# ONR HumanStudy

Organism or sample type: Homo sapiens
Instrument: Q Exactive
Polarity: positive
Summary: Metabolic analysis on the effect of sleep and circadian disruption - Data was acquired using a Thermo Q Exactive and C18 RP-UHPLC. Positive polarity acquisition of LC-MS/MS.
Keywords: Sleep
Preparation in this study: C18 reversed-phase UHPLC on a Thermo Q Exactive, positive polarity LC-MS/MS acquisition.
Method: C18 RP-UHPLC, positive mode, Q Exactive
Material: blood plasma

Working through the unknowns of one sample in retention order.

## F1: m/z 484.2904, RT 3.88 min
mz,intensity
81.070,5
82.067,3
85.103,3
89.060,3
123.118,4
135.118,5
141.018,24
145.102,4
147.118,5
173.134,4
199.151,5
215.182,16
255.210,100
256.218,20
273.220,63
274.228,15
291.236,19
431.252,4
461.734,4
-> [M+NH4]+ of C25H38O8; probably Androsterone glucuronide, CC12CCC3C(CCC4CC(OC5OC(C(=O)O)C(O)C(O)C5O)CCC43C)C1CCC2=O or a near isomer. Class: Steroids and steroid derivatives.
Chance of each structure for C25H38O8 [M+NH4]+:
Androsterone glucuronide, CC12CCC3C(CCC4CC(OC5OC(C(=O)O)C(O)C(O)C5O)CCC43C)C1CCC2=O, p=0.74
5alpha-dihydrotestosterone 17-O-(beta-glucuronate), CC12CCC(=O)CC1CCC1C2CCC2(C)C(OC3OC(C(=O)O)C(O)C(O)C3O)CCC12, p=0.05
something else, p=0.21
Annotated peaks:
m/z 81.070 C6H9+
m/z 141.018 C6H5O4+
m/z 147.118 C11H15+
m/z 255.210 C19H27+
m/z 256.218 C19H28+•
m/z 273.220 C19H29O+
m/z 274.228 C19H30O+•

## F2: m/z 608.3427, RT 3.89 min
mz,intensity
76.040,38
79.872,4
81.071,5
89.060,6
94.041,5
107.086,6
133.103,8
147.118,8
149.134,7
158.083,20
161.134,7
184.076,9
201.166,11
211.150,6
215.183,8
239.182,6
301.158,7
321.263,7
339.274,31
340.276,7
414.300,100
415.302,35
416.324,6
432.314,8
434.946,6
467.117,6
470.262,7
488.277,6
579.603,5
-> [M+H-H2O]+ of C32H51NO11; a weak lead is Glycochenodeoxycholic acid 3-glucuronide, CC(CCC(=O)NCC(=O)O)C1CCC2C3C(O)CC4CC(OC5OC(C(=O)O)C(O)C(O)C5O)CCC4(C)C3CCC12C or something close to it. Class: Steroids and steroid derivatives.
Chance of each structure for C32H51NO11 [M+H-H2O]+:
Glycochenodeoxycholic acid 3-glucuronide, CC(CCC(=O)NCC(=O)O)C1CCC2C3C(O)CC4CC(OC5OC(C(=O)O)C(O)C(O)C5O)CCC4(C)C3CCC12C, p=0.33
something else, p=0.67
Annotated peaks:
m/z 76.040 C2H6NO2+
m/z 81.071 C6H9+
m/z 89.060 C4H9O2+
m/z 107.086 C8H11+
m/z 184.076 C12H10NO+
m/z 301.158 C22H21O+
m/z 321.263 C17H37O5+
m/z 414.300 C26H40NO3+

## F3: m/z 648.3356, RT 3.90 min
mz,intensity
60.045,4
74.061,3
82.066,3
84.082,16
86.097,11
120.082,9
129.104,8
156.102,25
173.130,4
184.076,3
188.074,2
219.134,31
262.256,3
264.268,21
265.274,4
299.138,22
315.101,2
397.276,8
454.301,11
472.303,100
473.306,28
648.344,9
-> Likely formula C32H51NO11 ([M+Na]+, ion C32H51NNaO11+). Class: Steroids and steroid derivatives. A better scan would help confirm this.
Chance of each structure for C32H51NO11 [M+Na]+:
Glycochenodeoxycholic acid 3-glucuronide, CC(CCC(=O)NCC(=O)O)C1CCC2C3C(O)CC4CC(OC5OC(C(=O)O)C(O)C(O)C5O)CCC4(C)C3CCC12C, p=0.11
CC(CCC(=O)NCC(=O)O)C1CCC2C3CCC4CC(OC5OC(C(=O)O)C(O)C(O)C5O)CCC4(C)C3CC(O)C12C (in silico), p=0.08
something else, p=0.81
Annotated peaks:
m/z 60.045 C2H6NO+
m/z 84.082 C5H10N+
m/z 86.097 C5H12N+
m/z 156.102 C8H14NO2+
m/z 264.268 C18H34N+
m/z 454.301 C21H44NO9+
m/z 472.303 C26H43NNaO5+

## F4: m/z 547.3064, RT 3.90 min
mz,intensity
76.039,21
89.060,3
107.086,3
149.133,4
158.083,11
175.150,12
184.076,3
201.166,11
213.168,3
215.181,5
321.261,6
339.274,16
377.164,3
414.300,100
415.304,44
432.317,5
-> [M+NH4]+ of C26H43NO8S; a weak lead is CC(CCC(=O)NCC(=O)O)C1CCC2C3C(O)CC4CC(OS(=O)(=O)O)CCC4(C)C3CCC12C or something close to it. Class: Steroids and steroid derivatives.
Chance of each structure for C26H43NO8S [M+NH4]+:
CC(CCC(=O)NCC(=O)O)C1CCC2C3C(O)CC4CC(OS(=O)(=O)O)CCC4(C)C3CCC12C, p=0.21
glycodeoxycholic acid 3-sulfate, CC(CCC(=O)NCC(=O)O)C1CCC2C3CCC4CC(OS(=O)(=O)O)CCC4(C)C3CC(O)C12C, p=0.05
glycochenodeoxycholic acid 7-sulfate, CC(CCC(=O)NCC(=O)O)C1CCC2C3C(OS(=O)(=O)O)CC4CC(O)CCC4(C)C3CCC12C, p=0.03
something else, p=0.71
Annotated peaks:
m/z 76.039 C2H6NO2+
m/z 158.083 C10H10N2+•
m/z 175.150 C10H23S+
m/z 201.166 C12H25S+
m/z 321.261 C21H37S+

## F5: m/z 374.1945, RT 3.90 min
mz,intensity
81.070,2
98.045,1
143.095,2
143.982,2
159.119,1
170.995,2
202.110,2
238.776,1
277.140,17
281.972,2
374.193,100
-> Best ion formula, uncertain: C19H29NNaO5+. A better scan would help confirm this.
Chance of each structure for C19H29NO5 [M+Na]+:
dipivefrin, CNCC(O)c1ccc(OC(=O)C(C)(C)C)c(OC(=O)C(C)(C)C)c1, p=0.34
something else, p=0.66
Annotated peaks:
m/z 81.070 C6H9+
m/z 277.140 C14H22NaO4+ (C5H7NO lost)
m/z 374.193 C19H29NNaO5+ precursor

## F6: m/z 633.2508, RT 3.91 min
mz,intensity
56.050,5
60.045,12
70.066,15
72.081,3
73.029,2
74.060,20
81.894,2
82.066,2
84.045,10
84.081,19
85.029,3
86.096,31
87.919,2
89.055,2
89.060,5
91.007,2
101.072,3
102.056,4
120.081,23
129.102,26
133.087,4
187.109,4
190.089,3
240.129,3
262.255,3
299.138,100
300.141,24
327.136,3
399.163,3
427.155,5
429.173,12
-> By mass alone: 120.081 C8H10N+, 86.096 C5H12N+, 84.081 C5H10N+, 84.045 C4H6NO+, 74.060 C3H8NO+, 70.066 C4H8N+, 60.045 C2H6NO+. Commonly read as 120.081 (phenylalanine immonium), 86.096 (leucine or isoleucine immonium), 84.081 (lysine or pipecolate immonium), though other structures fit. No confident formula. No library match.

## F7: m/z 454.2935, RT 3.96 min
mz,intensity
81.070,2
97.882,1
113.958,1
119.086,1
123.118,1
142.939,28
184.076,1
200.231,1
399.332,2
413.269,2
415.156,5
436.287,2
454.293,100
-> The ion is C26H41NNaO4+. Another ion of the same compound would help confirm this.

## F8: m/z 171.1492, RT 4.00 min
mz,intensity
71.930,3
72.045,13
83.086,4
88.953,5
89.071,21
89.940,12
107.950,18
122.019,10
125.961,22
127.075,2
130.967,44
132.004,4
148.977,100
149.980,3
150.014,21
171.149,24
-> Best ion formula, uncertain: C9H19N2O+. Much of the strong signal is not assigned to this ion.
